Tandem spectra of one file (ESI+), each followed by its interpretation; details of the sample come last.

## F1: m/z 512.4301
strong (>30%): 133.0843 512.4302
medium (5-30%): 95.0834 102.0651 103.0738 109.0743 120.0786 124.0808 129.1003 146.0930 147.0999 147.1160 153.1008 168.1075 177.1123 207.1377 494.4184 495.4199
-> Mass differences fit H2O to 494.4184. No formula scored well. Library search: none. Eluted at 498 s.

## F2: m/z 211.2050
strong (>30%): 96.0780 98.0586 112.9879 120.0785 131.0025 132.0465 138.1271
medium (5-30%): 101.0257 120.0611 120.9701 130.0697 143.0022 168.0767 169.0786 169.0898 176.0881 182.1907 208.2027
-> By mass alone: 138.1271 C9H16N+. No formula scored well. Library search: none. Eluted at 684 s.

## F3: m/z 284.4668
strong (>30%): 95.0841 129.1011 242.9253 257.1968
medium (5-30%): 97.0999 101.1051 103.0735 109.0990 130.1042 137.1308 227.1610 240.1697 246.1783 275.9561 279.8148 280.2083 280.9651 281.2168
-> No formula scored well. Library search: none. Eluted at 517 s.

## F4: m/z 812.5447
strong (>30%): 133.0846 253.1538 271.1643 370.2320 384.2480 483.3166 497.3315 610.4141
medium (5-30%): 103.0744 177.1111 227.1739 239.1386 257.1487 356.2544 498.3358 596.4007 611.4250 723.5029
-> Likely formula C40H73N7O10 ([M+H]+, ion C40H74N7O10+). Eluted at 526 s.
Fragment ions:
227.1739 = C12H23N2O2+
103.0744 = C5H11O2+

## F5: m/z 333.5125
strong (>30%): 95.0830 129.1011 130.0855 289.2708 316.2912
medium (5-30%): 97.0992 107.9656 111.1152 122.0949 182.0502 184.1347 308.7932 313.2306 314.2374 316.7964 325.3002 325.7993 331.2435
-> By mass alone: 111.1152 C8H15+, 97.0992 C7H13+. No formula scored well. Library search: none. Eluted at 488 s.

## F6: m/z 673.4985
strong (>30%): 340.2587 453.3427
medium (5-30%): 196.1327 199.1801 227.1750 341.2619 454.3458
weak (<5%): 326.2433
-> Likely formula C37H64N6O5 ([M+H]+, ion C37H65N6O5+). Likely class: Carboxylic acids and derivatives. Eluted at 469 s.
Fragment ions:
199.1801 = C11H23N2O+
196.1327 = C11H18NO2+

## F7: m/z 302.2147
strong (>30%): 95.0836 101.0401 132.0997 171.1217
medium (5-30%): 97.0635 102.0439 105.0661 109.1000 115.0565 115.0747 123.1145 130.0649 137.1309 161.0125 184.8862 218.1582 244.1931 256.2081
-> Mass differences fit CH2O2 to 256.2081. Candidate ion formulas, none certain: C16H32NO2S+, score 0.40. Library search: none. Eluted at 652 s.

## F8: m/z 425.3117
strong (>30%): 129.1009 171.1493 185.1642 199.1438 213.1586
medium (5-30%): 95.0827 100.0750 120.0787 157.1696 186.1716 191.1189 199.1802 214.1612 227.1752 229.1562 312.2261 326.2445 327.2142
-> The ion at 213.1586 would be the monomer if this is a proton-bound dimer. By mass alone: 171.1493 C9H19N2O+, 157.1696 C9H21N2+. Candidate ion formulas, none certain: C27H41N2O2+, score 0.11. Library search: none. Eluted at 535 s.

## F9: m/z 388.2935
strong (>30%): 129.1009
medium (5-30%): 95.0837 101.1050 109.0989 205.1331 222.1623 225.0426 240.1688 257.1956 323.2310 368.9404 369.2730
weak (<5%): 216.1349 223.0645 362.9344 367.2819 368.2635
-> By mass alone: 101.1050 C5H13N2+. Candidate ion formulas, none certain: C23H38N3O2+, score 0.26. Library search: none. Eluted at 647 s.

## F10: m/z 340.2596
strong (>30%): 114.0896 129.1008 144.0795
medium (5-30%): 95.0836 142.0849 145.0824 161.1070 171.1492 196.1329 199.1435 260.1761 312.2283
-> Mass differences fit C2H4 to 312.2283. By mass alone: 171.1492 C9H19N2O+. Candidate ion formulas, none certain: C18H34N3O3+, score 0.17. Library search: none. Eluted at 433 s.

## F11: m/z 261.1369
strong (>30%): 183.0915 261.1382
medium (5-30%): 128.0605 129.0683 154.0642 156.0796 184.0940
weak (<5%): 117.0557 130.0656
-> [M+H]+ of C18H16N2; a weak lead is 2,5-dibenzylpyrazine, c1ccc(Cc2cnc(Cc3ccccc3)cn2)cc1 or something close to it. Eluted at 650 s.
Fragment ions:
261.1382 = C18H17N2+ precursor
183.0915 = C12H11N2+ (C6H6 lost)
156.0796 = C11H10N+
154.0642 = C11H8N+
129.0683 = C10H9+
Possible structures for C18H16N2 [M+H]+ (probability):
19% 2,5-dibenzylpyrazine, c1ccc(Cc2cnc(Cc3ccccc3)cn2)cc1
4% 4,6-dibenzylpyrimidine, c1ccc(Cc2cc(Cc3ccccc3)ncn2)cc1
77% something else

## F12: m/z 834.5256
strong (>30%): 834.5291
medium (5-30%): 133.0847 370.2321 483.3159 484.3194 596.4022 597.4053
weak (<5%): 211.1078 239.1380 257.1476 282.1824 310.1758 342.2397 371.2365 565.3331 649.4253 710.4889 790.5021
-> Likely formula C40H73N7O10 ([M+Na]+, ion C40H73N7NaO10+). This ion alone may not settle the call. Eluted at 528 s.

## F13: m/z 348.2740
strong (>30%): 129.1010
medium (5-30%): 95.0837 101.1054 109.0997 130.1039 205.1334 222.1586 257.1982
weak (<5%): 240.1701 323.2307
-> By mass alone: 101.1054 C5H13N2+. Candidate ion formulas, none certain: C19H34N5O+, score 0.13. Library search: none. Eluted at 493 s.

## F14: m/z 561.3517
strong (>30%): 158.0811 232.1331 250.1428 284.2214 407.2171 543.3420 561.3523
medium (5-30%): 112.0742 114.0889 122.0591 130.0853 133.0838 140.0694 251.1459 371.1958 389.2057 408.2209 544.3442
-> Mass differences fit H2O to 543.3420. Candidate ion formulas, none certain: C31H49N2O7+, score 0.41. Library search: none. Eluted at 691 s.

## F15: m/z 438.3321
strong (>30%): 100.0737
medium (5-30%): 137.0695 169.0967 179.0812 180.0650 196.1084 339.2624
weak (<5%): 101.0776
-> Candidate ion formulas, none certain: C24H44N3O4+, score 0.63. The first would be C24H43N3O4 as [M+H]+. If C24H44N3O4+: peaks explained: 339.2624 C19H35N2O3+, 180.0650 C9H10NO3+, 179.0812 C9H11N2O2+, 169.0967 C8H13N2O2+, 137.0695 C7H9N2O+, 100.0737 C5H10NO+. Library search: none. Eluted at 617 s.

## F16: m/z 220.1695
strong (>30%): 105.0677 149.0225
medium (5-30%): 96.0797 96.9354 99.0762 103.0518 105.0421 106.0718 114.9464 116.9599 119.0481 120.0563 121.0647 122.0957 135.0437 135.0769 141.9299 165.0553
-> Best ion formula, uncertain: C14H22NO+. Eluted at 475 s.
Fragment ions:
122.0957 = C8H12N+ (C6H10O lost)
121.0647 = C8H9O+ (C6H13N lost)
119.0481 = C8H7O+
105.0677 = C8H9+
103.0518 = C8H7+
96.0797 = C6H10N+

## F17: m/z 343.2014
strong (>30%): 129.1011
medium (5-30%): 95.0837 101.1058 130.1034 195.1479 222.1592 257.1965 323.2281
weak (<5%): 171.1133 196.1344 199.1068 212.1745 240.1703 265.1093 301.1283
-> Candidate ion formulas, none certain: C20H27N2O3+, score 0.62; C17H31N2O3S+, score 0.10. The first would be C20H26N2O3 as [M+H]+. If C20H27N2O3+: assigned ions: 199.1068 C9H15N2O3+, 195.1479 C11H19N2O+, 171.1133 C13H15+, 129.1011 C6H13N2O+, 101.1058 C5H13N2+, 95.0837 C7H11+. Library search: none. Eluted at 510 s.

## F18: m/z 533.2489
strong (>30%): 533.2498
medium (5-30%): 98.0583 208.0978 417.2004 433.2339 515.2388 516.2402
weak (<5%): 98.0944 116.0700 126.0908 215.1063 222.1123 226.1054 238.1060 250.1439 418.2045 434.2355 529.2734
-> Mass differences fit H2O to 515.2388. By mass alone: 116.0700 C5H10NO2+, 98.0944 C6H12N+. Candidate ion formulas, none certain: C24H41N2O9S+, score 0.19; C27H37N2O9+, score 0.10. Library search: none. Eluted at 431 s.

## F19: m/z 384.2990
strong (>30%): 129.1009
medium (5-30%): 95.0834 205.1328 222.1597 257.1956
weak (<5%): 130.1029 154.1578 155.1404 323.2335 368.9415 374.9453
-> Candidate ion formulas, none certain: C24H38N3O+, score 0.28. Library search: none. Eluted at 615 s.

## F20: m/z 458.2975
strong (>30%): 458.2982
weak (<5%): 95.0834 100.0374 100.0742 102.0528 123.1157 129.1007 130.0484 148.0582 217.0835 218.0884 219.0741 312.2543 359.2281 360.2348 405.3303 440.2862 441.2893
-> Mass differences fit H2O to 440.2862. By mass alone: 102.0528 C4H8NO2+. Candidate ion formulas, none certain: C26H40N3O4+, score 0.35. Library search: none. Eluted at 601 s.

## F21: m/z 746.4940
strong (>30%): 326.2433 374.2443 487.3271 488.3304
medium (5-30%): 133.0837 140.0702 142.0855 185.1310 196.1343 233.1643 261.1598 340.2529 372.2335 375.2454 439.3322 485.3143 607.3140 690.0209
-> Candidate ion formulas, none certain: C39H73NO10P+, score 0.18. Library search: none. Eluted at 468 s.

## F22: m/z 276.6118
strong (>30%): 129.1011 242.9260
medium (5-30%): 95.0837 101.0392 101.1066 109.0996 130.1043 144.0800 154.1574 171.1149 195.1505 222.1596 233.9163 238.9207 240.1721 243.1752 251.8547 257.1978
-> No formula scored well. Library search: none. Eluted at 502 s.

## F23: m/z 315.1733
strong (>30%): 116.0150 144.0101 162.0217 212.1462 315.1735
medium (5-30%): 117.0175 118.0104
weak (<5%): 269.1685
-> Candidate ion formulas, none certain: C15H27N2O3S+, score 0.56. The first would be C15H26N2O3S as [M+H]+. If C15H27N2O3S+: fragments: 269.1685 C14H25N2OS+, 212.1462 C12H22NS+, 162.0217 C5H8NO3S+, 144.0101 C5H6NO2S+, 116.0150 C4H6NOS+. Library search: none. Eluted at 563 s.

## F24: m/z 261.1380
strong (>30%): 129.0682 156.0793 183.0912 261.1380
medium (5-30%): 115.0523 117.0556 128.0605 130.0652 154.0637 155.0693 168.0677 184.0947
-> [M+H]+ of C18H16N2; a weak lead is 2,5-dibenzylpyrazine, c1ccc(Cc2cnc(Cc3ccccc3)cn2)cc1 or something close to it. Eluted at 538 s.
Fragment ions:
261.1380 = C18H17N2+ precursor
183.0912 = C12H11N2+ (C6H6 lost)
156.0793 = C11H10N+
154.0637 = C11H8N+
129.0682 = C10H9+
115.0523 = C9H7+
Possible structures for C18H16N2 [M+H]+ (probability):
24% 2,5-dibenzylpyrazine, c1ccc(Cc2cnc(Cc3ccccc3)cn2)cc1
4% 4,6-dibenzylpyrimidine, c1ccc(Cc2cc(Cc3ccccc3)ncn2)cc1
72% something else

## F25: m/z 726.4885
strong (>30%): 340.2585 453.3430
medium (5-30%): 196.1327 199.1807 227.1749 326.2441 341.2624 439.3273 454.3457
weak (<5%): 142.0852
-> Best ion formula, uncertain: C39H64N7O6+. This scan alone may not settle the call. Eluted at 431 s.
Fragment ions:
199.1807 = C11H23N2O+
196.1327 = C11H18NO2+
142.0852 = C7H12NO2+
Possible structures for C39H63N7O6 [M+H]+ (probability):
10% CNC(C(=O)NC(C(=O)N(C)C(C(=O)N(C)C(C(=O)N(C)C(C(=O)NCC(=O)c1c[nH]c2ccccc12)C(C)C)C(C)C)C(C)C)C(C)C)C(C)C (in silico)
90% something else

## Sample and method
Source: Xenorhabdus
Mass spectrometer: impact
Preparation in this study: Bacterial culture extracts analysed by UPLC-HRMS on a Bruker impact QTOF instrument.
Dataset: Xenorhabdus Photorhabdus GoetheUni
